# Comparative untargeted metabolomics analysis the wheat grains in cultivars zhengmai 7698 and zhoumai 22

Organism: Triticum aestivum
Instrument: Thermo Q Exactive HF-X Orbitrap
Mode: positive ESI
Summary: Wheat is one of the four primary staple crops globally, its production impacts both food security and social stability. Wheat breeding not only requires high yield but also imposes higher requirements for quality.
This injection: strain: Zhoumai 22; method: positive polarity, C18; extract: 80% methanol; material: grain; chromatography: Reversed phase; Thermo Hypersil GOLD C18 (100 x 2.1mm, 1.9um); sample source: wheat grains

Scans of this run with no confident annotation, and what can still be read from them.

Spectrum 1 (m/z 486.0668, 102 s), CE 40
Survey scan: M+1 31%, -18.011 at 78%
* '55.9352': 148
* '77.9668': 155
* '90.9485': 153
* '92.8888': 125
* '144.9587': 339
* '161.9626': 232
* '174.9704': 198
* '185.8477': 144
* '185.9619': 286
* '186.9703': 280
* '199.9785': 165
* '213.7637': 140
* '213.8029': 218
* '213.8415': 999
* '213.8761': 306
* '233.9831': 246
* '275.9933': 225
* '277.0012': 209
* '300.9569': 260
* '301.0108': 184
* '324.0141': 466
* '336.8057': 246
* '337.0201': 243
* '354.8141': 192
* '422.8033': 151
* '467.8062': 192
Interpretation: Reads as inorganic or metal-containing ion.

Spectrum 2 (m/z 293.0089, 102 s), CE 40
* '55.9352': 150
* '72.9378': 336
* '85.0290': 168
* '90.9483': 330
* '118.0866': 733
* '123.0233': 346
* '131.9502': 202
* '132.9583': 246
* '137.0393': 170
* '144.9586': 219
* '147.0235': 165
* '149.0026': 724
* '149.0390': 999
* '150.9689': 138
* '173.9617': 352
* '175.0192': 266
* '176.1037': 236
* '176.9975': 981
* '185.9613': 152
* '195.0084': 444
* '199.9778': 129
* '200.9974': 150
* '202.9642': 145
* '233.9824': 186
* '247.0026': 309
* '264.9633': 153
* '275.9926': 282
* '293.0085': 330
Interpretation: By mass alone: 85.0290 C4H5O2+. Formula: undetermined. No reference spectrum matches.

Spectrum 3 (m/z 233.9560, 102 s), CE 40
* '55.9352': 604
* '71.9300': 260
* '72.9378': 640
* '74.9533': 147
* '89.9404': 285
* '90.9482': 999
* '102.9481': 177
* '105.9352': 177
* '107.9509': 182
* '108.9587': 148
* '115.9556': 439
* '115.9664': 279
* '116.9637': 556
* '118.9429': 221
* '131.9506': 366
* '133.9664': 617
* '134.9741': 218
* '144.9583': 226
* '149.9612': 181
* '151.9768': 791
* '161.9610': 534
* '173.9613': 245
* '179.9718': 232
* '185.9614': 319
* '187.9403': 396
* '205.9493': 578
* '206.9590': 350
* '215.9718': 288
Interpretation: Reads as inorganic or metal-containing ion. The spectrum may be mixed.
